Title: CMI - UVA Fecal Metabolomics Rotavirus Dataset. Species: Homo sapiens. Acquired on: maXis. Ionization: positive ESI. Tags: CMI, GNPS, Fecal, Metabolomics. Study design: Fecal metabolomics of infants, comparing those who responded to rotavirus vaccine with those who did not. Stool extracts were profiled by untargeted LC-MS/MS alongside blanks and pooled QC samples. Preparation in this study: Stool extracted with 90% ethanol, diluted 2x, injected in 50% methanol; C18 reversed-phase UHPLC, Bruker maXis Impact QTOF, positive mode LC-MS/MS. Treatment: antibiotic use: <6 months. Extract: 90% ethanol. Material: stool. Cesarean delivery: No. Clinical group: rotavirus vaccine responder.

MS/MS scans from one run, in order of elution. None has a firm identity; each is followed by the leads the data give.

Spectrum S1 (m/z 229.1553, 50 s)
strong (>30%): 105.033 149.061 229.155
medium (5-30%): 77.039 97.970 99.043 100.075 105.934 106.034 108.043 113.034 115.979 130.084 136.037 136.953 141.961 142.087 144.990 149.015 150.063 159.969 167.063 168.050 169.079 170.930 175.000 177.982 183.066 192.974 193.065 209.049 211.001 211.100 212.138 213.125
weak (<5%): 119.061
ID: Best ion formula, uncertain: C11H21N2O3+. This ion alone may not settle the call.

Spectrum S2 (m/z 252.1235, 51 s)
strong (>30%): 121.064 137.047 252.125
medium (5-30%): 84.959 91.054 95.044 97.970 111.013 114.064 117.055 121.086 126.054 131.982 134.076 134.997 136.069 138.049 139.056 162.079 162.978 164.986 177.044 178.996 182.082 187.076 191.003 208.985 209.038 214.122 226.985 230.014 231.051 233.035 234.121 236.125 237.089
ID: Best ion formula, uncertain: C13H18NO4+.

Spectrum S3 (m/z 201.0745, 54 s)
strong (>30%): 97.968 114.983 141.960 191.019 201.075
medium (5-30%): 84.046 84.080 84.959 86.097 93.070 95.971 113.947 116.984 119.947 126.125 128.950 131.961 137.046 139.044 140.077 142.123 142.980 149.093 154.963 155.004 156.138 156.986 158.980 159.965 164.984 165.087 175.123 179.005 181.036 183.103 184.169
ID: By mass alone: 93.070 C7H9+.

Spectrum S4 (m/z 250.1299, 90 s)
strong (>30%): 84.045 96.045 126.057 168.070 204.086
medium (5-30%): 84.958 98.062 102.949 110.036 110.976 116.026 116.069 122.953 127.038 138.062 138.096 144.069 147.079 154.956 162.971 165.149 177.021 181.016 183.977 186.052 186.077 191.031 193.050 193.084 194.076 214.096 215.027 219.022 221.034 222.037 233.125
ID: Best ion formula, uncertain: C10H20NO6+. This scan alone may not settle the call. Much of the strong signal is not assigned to this ion.

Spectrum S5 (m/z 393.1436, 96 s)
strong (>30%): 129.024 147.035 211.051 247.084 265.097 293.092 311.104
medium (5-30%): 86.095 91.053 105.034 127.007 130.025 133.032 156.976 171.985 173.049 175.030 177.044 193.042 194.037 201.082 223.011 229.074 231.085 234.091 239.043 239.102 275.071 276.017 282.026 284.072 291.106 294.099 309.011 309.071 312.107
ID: Best ion formula, uncertain: C20H22N2NaO5+.
Fragment ions: 105.034 = C7H5O+; 211.051 = C12H7N2O2+; 229.074 = C14H10N2Na+; 234.091 = C16H12NO+; 239.043 = C11H8N2NaO3+; 247.084 = C14H12N2NaO+; 275.071 = C18H11O3+; 282.026 = C12H7N2NaO5+•; 284.072 = C19H10NO2+; 294.099 = C15H15N2NaO3+•

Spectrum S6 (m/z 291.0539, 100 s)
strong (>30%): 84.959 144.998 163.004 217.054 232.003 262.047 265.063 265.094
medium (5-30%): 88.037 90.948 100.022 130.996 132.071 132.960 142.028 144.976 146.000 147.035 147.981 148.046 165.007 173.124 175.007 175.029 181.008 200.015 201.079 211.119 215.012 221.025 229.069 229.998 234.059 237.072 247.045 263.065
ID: Mass differences fit C2H2O3 to 217.054.

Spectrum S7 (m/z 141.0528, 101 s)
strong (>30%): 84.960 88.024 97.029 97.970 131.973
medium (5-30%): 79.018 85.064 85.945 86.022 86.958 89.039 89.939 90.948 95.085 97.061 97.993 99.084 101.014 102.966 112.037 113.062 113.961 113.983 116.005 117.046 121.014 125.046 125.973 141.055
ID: Best ion formula, uncertain: C5H10NaO3+. This ion alone may not settle the call. Much of the strong signal is not assigned to this ion.

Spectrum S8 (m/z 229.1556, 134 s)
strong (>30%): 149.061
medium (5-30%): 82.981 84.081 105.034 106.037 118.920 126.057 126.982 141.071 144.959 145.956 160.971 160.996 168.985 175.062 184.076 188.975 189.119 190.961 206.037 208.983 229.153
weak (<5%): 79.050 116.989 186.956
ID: By mass alone: 84.081 C5H10N+.

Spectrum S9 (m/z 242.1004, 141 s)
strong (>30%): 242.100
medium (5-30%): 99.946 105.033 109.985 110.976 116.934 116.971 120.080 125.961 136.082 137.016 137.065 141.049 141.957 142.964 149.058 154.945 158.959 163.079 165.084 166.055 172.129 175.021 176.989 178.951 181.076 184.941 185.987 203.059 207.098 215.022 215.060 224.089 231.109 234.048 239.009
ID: Ion formula C9H17NNaO5+; adduct and structure open. This ion alone may not settle the call. Much of the strong signal is not assigned to this ion.

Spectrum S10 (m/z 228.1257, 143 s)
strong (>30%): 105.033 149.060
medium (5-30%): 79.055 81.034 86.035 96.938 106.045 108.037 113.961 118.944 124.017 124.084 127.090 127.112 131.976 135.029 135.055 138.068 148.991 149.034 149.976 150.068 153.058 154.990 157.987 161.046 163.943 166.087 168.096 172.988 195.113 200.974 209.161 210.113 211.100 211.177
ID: Mass differences fit NH3 to 211.100. By mass alone: 79.055 C6H7+.

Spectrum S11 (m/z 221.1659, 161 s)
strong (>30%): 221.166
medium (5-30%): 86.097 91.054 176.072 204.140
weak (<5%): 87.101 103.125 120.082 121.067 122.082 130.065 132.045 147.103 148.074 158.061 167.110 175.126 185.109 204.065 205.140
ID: Best ion formula, uncertain: C13H21N2O+. This ion alone may not settle the call.
Fragment ions: 86.097 = C5H12N+; 91.054 = C7H7+; 120.082 = C8H10N+; 204.140 = C13H18NO+ (NH3 lost); 221.166 = C13H21N2O+ precursor

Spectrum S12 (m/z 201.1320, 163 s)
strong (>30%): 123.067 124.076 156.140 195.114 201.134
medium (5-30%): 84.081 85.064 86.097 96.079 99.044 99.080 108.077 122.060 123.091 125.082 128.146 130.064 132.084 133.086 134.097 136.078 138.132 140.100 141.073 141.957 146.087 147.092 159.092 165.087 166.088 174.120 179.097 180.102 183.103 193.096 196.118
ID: Not annotated.

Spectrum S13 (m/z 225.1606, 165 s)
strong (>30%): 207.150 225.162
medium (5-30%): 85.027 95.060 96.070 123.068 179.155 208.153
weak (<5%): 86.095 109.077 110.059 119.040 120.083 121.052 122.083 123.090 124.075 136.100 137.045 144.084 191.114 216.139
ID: C12H21N2O2+; most likely C12H20N2O2 as [M+H]+. No structure assigned. This scan alone may not settle the call.
Fragment ions: 95.060 = C5H7N2+; 109.077 = C6H9N2+; 123.068 = C7H9NO+•; 179.155 = C11H19N2+ (CH2O2 lost); 207.150 = C12H19N2O+ (H2O lost); 225.162 = C12H21N2O2+ precursor
Possible structures for C12H20N2O2 [M+H]+ (probability): 8-(1-methylimidazol-2-yl)octanoic acid, Cn1ccnc1CCCCCCCC(=O)O, p=14%; other, p=86%

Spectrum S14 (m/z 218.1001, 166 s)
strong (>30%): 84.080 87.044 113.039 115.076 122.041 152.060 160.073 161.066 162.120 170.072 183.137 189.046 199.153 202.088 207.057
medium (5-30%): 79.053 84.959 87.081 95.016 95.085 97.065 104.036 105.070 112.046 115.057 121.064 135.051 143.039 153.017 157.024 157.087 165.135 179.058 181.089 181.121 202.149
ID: By mass alone: 113.039 C9H5+, 105.070 C8H9+, 87.081 C5H11O+, 84.080 C5H10N+. Commonly read as 84.080 (lysine or pipecolate immonium), though other structures fit.

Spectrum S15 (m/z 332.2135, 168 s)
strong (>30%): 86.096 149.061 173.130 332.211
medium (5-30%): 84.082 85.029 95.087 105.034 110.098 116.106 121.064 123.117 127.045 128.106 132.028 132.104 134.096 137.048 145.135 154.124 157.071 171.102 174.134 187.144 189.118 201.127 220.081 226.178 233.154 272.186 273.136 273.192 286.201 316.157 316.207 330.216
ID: By mass alone: 123.117 C9H15+, 86.096 C5H12N+, 85.029 C4H5O2+, 84.082 C5H10N+. Commonly read as 86.096 (leucine or isoleucine immonium), though other structures fit.

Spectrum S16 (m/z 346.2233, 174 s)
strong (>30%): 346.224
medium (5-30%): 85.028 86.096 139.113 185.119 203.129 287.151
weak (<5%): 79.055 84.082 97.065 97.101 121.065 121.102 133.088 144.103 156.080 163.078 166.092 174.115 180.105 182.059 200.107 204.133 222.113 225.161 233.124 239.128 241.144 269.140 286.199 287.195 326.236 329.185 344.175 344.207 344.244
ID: Best ion formula, uncertain: C20H29N2O3+. The selected precursor is its M+1 isotope peak.
